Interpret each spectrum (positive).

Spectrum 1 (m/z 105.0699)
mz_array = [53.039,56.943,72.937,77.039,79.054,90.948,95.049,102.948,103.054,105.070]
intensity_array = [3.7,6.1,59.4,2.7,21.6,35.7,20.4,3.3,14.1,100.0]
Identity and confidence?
Tentative composition C8H9+. RT 0.2 min.

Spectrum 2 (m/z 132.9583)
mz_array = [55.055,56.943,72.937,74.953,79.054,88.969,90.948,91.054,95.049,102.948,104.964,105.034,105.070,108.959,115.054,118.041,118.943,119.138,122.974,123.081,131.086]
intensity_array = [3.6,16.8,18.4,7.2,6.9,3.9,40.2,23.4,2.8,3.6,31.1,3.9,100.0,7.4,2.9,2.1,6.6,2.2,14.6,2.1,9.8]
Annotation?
Reads as inorganic or metal-containing ion. Confidence 0.80. RT 0.2 min.

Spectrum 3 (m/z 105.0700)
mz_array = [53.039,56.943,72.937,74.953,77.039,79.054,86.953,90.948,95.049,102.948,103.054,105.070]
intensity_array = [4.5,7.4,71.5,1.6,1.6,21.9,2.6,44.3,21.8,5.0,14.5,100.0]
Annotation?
Tentative composition C8H9+. RT 1.1 min.

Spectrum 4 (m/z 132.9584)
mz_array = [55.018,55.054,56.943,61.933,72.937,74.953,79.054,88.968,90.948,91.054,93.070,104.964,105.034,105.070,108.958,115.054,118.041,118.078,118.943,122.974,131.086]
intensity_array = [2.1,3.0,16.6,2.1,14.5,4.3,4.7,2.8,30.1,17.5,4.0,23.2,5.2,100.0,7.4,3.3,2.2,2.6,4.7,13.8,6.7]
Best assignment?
Reads as inorganic or metal-containing ion. Confidence 0.80. RT 1.1 min.

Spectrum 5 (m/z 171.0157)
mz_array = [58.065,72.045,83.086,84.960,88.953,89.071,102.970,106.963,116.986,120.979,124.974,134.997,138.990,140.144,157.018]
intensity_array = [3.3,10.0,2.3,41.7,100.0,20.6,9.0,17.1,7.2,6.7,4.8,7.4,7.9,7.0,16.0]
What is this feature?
Tentative composition C7H4N2NaO2+. This ion alone may not settle the call. Some main peaks are unassigned, so the spectrum may be mixed. RT 1.7 min.

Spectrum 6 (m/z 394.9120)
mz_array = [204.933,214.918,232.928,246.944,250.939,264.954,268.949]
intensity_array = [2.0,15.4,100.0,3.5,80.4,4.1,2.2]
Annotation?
Reads as inorganic or metal-containing ion. Confidence 0.80. RT 1.7 min.

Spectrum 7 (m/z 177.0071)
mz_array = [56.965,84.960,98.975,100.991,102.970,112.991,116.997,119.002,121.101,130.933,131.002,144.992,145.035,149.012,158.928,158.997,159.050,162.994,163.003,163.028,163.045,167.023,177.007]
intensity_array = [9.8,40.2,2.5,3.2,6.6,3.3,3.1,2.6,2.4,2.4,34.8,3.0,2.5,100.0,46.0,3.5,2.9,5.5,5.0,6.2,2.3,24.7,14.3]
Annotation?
Reads as metal adduct ion. Confidence 0.97. RT 1.7 min.

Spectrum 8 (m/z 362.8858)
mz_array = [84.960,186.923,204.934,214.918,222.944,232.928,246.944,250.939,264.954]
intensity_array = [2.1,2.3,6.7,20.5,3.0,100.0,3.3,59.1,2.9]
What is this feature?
Reads as inorganic or metal-containing ion. Confidence 0.80. RT 1.8 min.

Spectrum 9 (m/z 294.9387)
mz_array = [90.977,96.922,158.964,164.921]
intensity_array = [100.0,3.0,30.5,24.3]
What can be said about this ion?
Reads as inorganic or metal-containing ion. Confidence 0.80. RT 1.8 min.

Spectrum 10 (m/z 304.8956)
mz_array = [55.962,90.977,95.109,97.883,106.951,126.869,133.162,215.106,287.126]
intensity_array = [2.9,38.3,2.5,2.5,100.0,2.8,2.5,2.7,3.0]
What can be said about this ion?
Reads as inorganic or metal-containing ion. Confidence 0.65. RT 1.8 min.

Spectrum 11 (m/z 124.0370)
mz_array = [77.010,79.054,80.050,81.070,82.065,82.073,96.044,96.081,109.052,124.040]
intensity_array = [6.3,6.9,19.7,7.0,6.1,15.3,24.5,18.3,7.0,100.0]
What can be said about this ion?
No confident formula. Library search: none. RT 1.8 min.

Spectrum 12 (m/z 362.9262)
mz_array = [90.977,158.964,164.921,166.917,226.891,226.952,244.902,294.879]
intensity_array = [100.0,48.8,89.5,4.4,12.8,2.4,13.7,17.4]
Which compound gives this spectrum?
Reads as inorganic or metal-containing ion. Confidence 0.80. RT 1.9 min.

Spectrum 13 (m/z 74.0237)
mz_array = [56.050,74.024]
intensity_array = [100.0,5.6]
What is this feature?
Composition C2H4NO2+; not identified further. May be an in-source fragment. Some main peaks are unassigned, so the spectrum may be mixed. RT 1.9 min.

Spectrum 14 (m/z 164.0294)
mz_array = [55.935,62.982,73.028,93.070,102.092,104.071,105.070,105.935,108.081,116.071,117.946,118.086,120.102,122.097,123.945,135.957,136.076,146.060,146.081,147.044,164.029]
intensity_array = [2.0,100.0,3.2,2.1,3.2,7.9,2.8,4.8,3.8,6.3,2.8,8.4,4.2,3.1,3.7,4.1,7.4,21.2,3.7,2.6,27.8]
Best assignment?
No confident formula. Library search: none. RT 1.9 min.

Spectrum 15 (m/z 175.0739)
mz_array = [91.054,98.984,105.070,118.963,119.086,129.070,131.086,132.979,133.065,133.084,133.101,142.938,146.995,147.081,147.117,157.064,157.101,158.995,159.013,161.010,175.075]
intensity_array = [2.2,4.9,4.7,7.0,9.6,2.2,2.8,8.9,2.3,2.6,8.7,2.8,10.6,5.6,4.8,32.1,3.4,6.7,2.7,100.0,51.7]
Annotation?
Ion C11H11O2+, likely [M+H]+ of C11H10O2; structure open. RT 1.9 min.

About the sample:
MS platform: Q Exactive HF
Run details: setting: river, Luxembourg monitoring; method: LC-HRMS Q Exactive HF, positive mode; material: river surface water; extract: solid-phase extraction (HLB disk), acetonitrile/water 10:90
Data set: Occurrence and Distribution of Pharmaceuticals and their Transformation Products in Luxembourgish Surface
